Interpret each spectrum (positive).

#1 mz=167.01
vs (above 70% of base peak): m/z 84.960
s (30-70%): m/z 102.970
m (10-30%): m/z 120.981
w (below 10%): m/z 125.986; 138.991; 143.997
Reads as calcium adduct ion (CaC3H8N2O2Na+). RT = 45 s

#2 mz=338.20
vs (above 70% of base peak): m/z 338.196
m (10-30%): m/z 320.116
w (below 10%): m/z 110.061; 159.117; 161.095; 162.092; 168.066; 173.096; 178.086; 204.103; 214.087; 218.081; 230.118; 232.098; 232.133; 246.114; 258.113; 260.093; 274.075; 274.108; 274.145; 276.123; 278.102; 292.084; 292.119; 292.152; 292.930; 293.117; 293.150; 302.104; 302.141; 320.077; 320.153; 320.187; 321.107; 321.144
Reads as iron adduct ion (FeC15H35N2ONa+). RT = 162 s

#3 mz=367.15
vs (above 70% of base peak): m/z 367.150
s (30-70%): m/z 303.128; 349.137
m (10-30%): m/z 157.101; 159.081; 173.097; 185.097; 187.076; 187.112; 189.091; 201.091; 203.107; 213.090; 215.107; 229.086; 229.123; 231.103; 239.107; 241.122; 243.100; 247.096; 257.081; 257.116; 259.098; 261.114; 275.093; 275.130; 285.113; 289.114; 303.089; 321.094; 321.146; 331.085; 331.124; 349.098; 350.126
No annotation. RT = 171 s

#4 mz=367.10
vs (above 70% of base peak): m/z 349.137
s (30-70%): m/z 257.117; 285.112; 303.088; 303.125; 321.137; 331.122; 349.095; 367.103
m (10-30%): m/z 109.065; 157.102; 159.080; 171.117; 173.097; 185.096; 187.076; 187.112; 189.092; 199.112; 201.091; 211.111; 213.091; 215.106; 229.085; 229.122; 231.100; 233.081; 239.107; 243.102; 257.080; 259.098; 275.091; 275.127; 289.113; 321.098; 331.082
Reads as calcium adduct ion (CaC15H23N2O4S+). RT = 186 s

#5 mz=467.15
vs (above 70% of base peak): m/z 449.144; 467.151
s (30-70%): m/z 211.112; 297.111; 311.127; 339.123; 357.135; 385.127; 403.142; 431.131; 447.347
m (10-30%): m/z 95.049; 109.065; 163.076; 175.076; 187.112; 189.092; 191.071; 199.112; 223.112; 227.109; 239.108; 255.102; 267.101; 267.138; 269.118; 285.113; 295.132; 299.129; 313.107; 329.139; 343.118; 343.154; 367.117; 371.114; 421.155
Fragments with one fitting formula: 109.065 C7H9O+, 95.049 C6H7O+. RT = 232 s

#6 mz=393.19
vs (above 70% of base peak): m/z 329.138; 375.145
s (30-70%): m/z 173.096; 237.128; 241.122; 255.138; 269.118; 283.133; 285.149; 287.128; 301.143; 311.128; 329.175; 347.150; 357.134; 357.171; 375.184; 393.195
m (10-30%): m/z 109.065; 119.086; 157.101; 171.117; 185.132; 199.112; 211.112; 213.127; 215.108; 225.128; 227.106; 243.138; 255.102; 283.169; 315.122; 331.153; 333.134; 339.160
Reads as calcium adduct ion (CaC15H33N2O7+). RT = 315 s

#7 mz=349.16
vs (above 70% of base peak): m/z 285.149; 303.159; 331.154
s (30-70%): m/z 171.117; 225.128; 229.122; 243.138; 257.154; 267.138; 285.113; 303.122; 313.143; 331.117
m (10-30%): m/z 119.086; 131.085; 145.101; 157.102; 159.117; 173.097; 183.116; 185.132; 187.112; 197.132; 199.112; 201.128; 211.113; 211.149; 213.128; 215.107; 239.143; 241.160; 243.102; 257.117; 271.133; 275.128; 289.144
Fragments with one fitting formula: 171.117 C13H15+, 159.117 C12H15+, 131.085 C10H11+, 119.086 C9H11+. RT = 340 s

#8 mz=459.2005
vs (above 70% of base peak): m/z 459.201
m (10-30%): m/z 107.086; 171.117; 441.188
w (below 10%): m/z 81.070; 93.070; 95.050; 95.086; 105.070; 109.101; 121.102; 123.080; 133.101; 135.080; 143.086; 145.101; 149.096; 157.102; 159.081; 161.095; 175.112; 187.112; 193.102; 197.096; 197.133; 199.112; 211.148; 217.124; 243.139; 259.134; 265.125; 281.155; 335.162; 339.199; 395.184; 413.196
Fragments with one fitting formula: 171.117 C13H15+, 149.096 C10H13O+, 143.086 C11H11+, 135.080 C9H11O+, 133.101 C10H13+, 123.080 C8H11O+, 121.102 C9H13+, 109.101 C8H13+, 107.086 C8H11+, 105.070 C8H9+, 95.086 C7H11+, 95.050 C6H7O+, 93.070 C7H9+, 81.070 C6H9+. RT = 432 s

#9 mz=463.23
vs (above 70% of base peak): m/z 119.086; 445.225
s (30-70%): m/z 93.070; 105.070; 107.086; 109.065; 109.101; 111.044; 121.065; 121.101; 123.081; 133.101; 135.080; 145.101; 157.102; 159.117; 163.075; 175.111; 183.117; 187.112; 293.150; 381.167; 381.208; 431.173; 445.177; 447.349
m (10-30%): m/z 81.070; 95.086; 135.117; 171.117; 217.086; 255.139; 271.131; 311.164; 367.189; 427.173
Fragments with one fitting formula: 171.117 C13H15+, 159.117 C12H15+, 135.117 C10H15+, 135.080 C9H11O+, 133.101 C10H13+, 123.081 C8H11O+, 121.101 C9H13+, 121.065 C8H9O+, 119.086 C9H11+, 111.044 C6H7O2+, 109.101 C8H13+, 109.065 C7H9O+, 107.086 C8H11+, 105.070 C8H9+, 95.086 C7H11+, 93.070 C7H9+, 81.070 C6H9+. RT = 433 s

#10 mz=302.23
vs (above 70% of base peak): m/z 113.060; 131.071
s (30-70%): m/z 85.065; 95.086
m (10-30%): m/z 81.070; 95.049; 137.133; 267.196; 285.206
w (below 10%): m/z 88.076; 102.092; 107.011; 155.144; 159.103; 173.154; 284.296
Fragments with one fitting formula: 95.086 C7H11+, 95.049 C6H7O+, 88.076 C4H10NO+, 85.065 C5H9O+, 81.070 C6H9+. RT = 589 s

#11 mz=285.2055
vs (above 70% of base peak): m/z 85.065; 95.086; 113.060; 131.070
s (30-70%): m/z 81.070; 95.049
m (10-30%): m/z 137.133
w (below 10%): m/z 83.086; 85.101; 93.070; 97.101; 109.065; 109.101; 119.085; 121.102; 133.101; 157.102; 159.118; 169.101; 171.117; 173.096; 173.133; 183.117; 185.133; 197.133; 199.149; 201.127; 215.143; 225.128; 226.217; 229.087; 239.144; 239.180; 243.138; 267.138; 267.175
Fragments with one fitting formula: 137.133 C10H17+, 131.070 C6H11O3+, 113.060 C6H9O2+, 109.101 C8H13+, 95.086 C7H11+, 95.049 C6H7O+, 85.065 C5H9O+, 81.070 C6H9+. RT = 589 s

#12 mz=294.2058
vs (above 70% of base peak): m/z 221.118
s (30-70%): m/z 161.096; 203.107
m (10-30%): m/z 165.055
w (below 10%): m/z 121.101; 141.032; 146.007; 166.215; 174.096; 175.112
No confident match or formula. RT = 623 s

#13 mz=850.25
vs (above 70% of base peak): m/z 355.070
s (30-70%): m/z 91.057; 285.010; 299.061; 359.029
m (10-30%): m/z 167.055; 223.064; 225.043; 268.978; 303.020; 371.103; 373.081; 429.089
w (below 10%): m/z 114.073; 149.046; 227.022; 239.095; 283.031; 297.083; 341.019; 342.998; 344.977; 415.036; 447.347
Reads as siloxane background ion. RT = 706 s

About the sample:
Source given for the study: environmental samples
Instrument: Q Exactive
Sample: material: seawater dissolved organic matter; extract: PPL solid-phase extraction, methanol elution; method: C18 reverse phase, positive ESI, Q Exactive
Data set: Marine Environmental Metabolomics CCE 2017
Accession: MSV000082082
